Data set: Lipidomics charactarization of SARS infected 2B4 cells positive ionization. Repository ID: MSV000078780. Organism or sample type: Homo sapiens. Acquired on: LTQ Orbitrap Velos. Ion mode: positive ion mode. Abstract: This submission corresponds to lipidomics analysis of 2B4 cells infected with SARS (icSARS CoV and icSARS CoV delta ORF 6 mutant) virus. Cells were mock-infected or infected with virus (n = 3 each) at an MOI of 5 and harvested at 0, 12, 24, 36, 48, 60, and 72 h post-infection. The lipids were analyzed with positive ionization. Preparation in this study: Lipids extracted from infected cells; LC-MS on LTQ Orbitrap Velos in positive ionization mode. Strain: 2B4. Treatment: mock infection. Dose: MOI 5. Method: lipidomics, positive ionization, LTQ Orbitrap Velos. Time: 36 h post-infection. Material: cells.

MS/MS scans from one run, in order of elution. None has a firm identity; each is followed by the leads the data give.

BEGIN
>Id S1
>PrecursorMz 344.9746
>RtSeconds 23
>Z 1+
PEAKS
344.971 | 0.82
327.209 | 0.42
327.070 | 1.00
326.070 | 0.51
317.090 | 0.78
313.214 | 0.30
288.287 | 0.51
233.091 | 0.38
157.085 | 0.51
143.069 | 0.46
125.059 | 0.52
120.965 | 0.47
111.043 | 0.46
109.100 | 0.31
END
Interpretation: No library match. No confident formula. Low-mass fragments fit 143.069 C7H11O3+, 125.059 C7H9O2+, 111.043 C6H7O2+, 109.100 C8H13+.

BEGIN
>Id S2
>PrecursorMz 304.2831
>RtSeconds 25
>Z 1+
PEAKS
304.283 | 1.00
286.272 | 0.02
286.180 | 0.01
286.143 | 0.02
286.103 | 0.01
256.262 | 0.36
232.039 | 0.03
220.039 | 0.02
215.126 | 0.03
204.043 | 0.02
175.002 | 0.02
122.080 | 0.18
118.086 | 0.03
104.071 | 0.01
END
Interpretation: Tentatively N,N-bis(2-hydroxyethyl)tridecan-1-amine oxide, CCCCCCCCCCCCC[N+]([O-])(CCO)CCO or a related isomer (C17H37NO3, [M+H]+). Class: Organonitrogen compounds.
Ranked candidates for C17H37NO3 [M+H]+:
N,N-bis(2-hydroxyethyl)tridecan-1-amine oxide, CCCCCCCCCCCCC[N+]([O-])(CCO)CCO 0.66
CC(C)CCCCCCCCCC[N+]([O-])(CCO)CCO (in silico) 0.03
none of these 0.31
Peaks:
m/z 304.283 C17H38NO3+ (precursor)
m/z 286.272 C17H36NO2+ loss of H2O
m/z 256.262 C16H34NO+ loss of CH4O2
m/z 122.080 C4H12NO3+ loss of C13H26
m/z 118.086 C5H12NO2+ loss of C12H26O

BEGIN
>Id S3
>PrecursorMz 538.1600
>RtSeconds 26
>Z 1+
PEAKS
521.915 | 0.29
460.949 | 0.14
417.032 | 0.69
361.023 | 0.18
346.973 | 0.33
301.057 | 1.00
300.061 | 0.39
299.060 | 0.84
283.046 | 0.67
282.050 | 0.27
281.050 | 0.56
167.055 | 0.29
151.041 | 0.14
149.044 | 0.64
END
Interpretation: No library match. No confident formula. Low-mass fragments fit 149.044 C5H9O5+.

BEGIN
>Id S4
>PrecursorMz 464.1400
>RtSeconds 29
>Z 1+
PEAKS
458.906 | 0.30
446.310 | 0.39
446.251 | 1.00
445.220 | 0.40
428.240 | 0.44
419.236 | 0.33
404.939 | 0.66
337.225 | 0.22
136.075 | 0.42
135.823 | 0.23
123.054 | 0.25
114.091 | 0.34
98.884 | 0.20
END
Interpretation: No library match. No confident formula. Low-mass fragments fit 123.054 C6H7N2O+, 114.091 C6H12NO+.

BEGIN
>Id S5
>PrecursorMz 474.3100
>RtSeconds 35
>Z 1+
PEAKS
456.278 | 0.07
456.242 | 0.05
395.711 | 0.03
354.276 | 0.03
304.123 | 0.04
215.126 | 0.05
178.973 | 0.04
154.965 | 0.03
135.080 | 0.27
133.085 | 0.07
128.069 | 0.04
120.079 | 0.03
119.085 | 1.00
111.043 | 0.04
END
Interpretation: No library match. No confident formula. Low-mass fragments fit 135.080 C9H11O+, 133.085 C6H13O3+, 119.085 C9H11+.

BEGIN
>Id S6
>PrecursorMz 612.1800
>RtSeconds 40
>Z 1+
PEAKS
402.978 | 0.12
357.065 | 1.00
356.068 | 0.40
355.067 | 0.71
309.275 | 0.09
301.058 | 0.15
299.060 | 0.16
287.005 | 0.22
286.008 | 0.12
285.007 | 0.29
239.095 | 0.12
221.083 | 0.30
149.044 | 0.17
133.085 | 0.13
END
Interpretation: Reads as siloxane background ion. A better scan would help confirm this.

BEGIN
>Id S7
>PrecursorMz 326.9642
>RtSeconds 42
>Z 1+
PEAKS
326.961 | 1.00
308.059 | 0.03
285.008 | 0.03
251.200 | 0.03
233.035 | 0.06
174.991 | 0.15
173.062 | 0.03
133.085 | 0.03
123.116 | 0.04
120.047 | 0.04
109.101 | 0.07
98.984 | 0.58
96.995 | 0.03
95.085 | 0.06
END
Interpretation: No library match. No confident formula. Low-mass fragments fit 123.116 C9H15+, 109.101 C8H13+, 95.085 C7H11+.

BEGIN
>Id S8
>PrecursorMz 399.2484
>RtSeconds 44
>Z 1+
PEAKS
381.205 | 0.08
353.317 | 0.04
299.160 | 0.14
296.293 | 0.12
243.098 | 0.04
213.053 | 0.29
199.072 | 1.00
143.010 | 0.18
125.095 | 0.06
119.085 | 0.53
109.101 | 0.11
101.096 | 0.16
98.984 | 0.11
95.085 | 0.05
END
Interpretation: Tentatively Tri(butoxyethyl)phosphate, CCCCOCCOP(=O)(OCCOCCCC)OCCOCCCC (C18H39O7P, [M+H]+). Class: Organic phosphoric acids and derivatives.
Ranked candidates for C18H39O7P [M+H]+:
Tri(butoxyethyl)phosphate, CCCCOCCOP(=O)(OCCOCCCC)OCCOCCCC 0.61
tris[1-(2-methylpropoxy)ethyl] phosphate, CC(C)COC(C)OP(=O)(OC(C)OCC(C)C)OC(C)OCC(C)C 0.05
tris[2-(2-methylpropoxy)ethyl] phosphate, CC(C)COCCOP(=O)(OCCOCC(C)C)OCCOCC(C)C 0.03
none of these 0.31
Peaks:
m/z 299.160 C12H28O6P+ loss of C6H12O
m/z 243.098 C8H20O6P+ loss of C10H20O
m/z 199.072 C6H16O5P+
m/z 143.010 C2H8O5P+
m/z 125.095 C8H13O+
m/z 119.085 C9H11+
m/z 109.101 C8H13+
m/z 101.096 C6H13O+
m/z 98.984 H4O4P+
m/z 95.085 C7H11+

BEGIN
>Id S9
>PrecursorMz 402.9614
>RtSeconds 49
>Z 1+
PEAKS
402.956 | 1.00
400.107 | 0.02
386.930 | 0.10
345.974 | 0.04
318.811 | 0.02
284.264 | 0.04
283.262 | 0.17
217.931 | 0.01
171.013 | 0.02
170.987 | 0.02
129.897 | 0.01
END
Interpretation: Reads as inorganic or metal-containing ion. A better scan would help confirm this.

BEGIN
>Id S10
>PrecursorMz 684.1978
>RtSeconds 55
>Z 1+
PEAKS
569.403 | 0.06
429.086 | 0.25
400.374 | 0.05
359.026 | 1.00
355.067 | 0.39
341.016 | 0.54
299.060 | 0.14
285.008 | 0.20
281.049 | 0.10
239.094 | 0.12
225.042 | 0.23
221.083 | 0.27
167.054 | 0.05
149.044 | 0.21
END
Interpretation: Reads as siloxane background ion.

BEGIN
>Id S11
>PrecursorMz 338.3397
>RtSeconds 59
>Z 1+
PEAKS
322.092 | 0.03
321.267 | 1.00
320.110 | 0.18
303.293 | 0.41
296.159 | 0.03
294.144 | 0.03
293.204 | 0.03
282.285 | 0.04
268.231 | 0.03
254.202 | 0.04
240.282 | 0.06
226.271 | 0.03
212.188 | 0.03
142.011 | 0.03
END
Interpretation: The ion is C22H44NO+. A better scan would help confirm this. Some main peaks are unassigned, so the spectrum may be mixed.

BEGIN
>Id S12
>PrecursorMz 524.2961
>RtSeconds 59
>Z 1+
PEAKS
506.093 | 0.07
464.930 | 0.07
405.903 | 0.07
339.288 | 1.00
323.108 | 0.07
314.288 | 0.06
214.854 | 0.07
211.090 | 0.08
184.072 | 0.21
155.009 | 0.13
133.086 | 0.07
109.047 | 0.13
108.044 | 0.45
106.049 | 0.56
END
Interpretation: A weak lead: LPS 18:1, C24H46NO9P, [M+H]+. A better scan would help confirm this.
Peaks:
m/z 339.288 C21H39O3+ loss of C3H8NO6P
m/z 184.072 C5H15NO4P+
m/z 108.044 C6H6NO+
m/z 106.049 C3H8NO3+

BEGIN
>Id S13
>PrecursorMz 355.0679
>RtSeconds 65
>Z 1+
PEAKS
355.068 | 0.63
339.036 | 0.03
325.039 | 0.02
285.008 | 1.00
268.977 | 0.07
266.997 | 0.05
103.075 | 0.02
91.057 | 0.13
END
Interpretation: Reads as siloxane background ion.

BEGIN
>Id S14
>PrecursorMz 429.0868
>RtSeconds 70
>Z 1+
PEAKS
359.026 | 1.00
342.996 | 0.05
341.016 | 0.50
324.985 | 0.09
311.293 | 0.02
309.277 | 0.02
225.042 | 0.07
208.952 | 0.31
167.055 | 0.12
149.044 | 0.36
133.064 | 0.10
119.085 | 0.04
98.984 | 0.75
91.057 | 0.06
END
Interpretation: Reads as siloxane background ion.

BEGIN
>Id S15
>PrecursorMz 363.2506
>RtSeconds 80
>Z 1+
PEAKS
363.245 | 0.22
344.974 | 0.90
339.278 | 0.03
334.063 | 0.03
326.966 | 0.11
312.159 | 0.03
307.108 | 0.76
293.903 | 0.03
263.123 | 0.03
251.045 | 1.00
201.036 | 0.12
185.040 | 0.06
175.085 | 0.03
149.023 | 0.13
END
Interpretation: Best ion formula, uncertain: C22H35O4+. Some main peaks are unassigned, so the spectrum may be mixed.

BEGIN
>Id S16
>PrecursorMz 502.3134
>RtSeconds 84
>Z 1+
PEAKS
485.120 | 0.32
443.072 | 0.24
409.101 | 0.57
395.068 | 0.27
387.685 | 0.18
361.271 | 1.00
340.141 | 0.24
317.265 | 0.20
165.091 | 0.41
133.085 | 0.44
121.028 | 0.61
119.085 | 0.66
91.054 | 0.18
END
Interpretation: Best ion formula, uncertain: C29H44NO6+. A better scan would help confirm this.
Peaks:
m/z 361.271 C23H37O3+ loss of C6H7NO3
m/z 121.028 C7H5O2+
m/z 119.085 C9H11+
m/z 91.054 C7H7+

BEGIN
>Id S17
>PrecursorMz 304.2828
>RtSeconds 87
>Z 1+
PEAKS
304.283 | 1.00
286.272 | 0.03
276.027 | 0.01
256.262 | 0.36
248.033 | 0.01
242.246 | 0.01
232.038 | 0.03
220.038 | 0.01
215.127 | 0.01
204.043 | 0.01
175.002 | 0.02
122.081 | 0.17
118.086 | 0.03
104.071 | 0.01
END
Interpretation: Tentatively N,N-bis(2-hydroxyethyl)tridecan-1-amine oxide, CCCCCCCCCCCCC[N+]([O-])(CCO)CCO or a related isomer (C17H37NO3, [M+H]+). Class: Organonitrogen compounds.
Ranked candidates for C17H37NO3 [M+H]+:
N,N-bis(2-hydroxyethyl)tridecan-1-amine oxide, CCCCCCCCCCCCC[N+]([O-])(CCO)CCO 0.66
CC(C)CCCCCCCCCC[N+]([O-])(CCO)CCO (in silico) 0.03
none of these 0.31
Peaks:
m/z 304.283 C17H38NO3+ (precursor)
m/z 286.272 C17H36NO2+ loss of H2O
m/z 256.262 C16H34NO+ loss of CH4O2
m/z 122.081 C4H12NO3+ loss of C13H26
m/z 118.086 C5H12NO2+ loss of C12H26O

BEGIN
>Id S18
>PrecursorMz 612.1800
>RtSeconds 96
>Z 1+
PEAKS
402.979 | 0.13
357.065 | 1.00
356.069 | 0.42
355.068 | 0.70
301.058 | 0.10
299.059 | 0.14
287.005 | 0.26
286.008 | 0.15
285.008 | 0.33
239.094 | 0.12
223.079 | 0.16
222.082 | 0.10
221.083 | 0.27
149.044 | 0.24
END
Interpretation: Reads as siloxane background ion. A better scan would help confirm this.

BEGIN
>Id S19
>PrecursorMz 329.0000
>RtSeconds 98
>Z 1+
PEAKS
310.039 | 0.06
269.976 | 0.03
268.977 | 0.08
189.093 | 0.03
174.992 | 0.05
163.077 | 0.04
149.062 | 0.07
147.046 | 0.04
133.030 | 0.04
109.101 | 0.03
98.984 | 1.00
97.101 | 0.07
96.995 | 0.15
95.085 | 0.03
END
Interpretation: Best ion formula, uncertain: C10H14KN2O4S2+.
Ranked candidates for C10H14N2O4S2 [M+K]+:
sultiame, NS(=O)(=O)c1ccc(N2CCCCS2(=O)=O)cc1 0.43
none of these 0.57
Peaks:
m/z 149.062 C6H13O2S+ loss of C4HKN2O2S
m/z 98.984 C2H4KO2+
m/z 97.101 C7H13+
m/z 96.995 CH5O3S+

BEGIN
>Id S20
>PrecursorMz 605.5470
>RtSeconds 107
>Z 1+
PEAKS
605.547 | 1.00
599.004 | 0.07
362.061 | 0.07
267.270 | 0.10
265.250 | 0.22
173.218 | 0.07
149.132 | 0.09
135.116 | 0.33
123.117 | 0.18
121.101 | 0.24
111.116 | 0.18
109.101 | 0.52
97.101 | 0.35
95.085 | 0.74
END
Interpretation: C39H73O4+; most likely C39H74O5 as [M+H-H2O]+. No structure assigned. Class: Glycerolipids.
Peaks:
m/z 605.547 C39H73O4+ (precursor)
m/z 265.250 C18H33O+
m/z 149.132 C11H17+
m/z 135.116 C10H15+
m/z 123.117 C9H15+
m/z 121.101 C9H13+
m/z 111.116 C8H15+
m/z 109.101 C8H13+
m/z 97.101 C7H13+
m/z 95.085 C7H11+

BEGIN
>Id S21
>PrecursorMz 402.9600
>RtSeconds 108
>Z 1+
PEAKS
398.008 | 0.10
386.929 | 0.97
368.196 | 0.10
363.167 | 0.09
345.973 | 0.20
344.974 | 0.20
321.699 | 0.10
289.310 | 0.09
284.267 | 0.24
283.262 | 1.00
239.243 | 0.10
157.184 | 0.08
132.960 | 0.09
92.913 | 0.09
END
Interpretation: Reads as inorganic or metal-containing ion.

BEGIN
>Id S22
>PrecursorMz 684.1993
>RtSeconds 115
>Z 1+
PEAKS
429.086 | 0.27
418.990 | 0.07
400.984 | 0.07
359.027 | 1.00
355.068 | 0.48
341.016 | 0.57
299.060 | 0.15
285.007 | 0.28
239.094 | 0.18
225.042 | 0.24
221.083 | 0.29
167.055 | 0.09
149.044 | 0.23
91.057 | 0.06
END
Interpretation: Reads as siloxane background ion.

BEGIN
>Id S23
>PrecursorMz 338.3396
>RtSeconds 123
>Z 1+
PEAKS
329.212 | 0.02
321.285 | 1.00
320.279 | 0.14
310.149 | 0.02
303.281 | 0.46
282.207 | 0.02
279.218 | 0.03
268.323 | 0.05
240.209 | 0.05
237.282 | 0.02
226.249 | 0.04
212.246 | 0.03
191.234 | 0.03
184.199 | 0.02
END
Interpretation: The ion is C22H44NO+. A better scan would help confirm this. Some main peaks are unassigned, so the spectrum may be mixed.

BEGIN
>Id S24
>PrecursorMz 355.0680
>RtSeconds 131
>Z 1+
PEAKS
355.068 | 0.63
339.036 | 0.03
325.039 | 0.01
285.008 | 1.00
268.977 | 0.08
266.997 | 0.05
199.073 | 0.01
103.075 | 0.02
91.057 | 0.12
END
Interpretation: Reads as siloxane background ion.

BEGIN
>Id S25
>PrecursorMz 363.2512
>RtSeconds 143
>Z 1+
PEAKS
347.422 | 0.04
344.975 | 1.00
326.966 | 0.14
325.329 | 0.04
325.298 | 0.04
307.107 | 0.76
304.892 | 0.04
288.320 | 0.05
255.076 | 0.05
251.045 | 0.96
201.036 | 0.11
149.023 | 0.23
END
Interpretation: Best ion formula, uncertain: C22H35O4+. Some main peaks are unassigned, so the spectrum may be mixed.

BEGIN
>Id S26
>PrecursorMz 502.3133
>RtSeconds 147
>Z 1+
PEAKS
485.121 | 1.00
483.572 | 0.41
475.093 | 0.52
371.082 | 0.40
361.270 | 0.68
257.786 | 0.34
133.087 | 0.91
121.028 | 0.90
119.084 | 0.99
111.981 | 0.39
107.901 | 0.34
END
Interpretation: Best ion formula, uncertain: C29H44NO6+. A better scan would help confirm this.

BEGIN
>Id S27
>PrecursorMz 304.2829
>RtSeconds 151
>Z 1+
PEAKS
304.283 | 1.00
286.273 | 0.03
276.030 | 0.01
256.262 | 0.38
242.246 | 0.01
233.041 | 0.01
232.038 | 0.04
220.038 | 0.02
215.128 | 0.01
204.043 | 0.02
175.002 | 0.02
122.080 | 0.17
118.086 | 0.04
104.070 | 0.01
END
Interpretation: Tentatively N,N-bis(2-hydroxyethyl)tridecan-1-amine oxide, CCCCCCCCCCCCC[N+]([O-])(CCO)CCO or a related isomer (C17H37NO3, [M+H]+).
Ranked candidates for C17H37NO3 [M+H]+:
N,N-bis(2-hydroxyethyl)tridecan-1-amine oxide, CCCCCCCCCCCCC[N+]([O-])(CCO)CCO 0.66
CC(C)CCCCCCCCCC[N+]([O-])(CCO)CCO (in silico) 0.03
none of these 0.31
Peaks:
m/z 304.283 C17H38NO3+ (precursor)
m/z 286.273 C17H36NO2+ loss of H2O
m/z 256.262 C16H34NO+ loss of CH4O2
m/z 122.080 C4H12NO3+ loss of C13H26
m/z 118.086 C5H12NO2+ loss of C12H26O

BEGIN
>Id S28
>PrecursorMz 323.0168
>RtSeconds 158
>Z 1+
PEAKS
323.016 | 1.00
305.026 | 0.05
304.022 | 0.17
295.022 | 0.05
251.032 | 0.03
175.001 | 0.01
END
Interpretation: Best ion formula, uncertain: C9H13N2O7P2+. A better scan would help confirm this.

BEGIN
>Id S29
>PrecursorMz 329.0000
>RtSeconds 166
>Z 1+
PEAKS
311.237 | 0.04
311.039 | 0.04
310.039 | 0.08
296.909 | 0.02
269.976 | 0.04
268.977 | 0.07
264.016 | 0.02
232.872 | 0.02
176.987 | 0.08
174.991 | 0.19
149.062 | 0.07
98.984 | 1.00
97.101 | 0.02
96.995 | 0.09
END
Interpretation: Tentatively sultiame, NS(=O)(=O)c1ccc(N2CCCCS2(=O)=O)cc1 or a related isomer (C10H14N2O4S2, [M+K]+).
Ranked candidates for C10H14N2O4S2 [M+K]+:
sultiame, NS(=O)(=O)c1ccc(N2CCCCS2(=O)=O)cc1 0.43
none of these 0.57
Peaks:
m/z 176.987 C6H6KN2S+ loss of C4H8O4S
m/z 149.062 C6H13O2S+ loss of C4HKN2O2S
m/z 98.984 C2H4KO2+
m/z 96.995 CH5O3S+
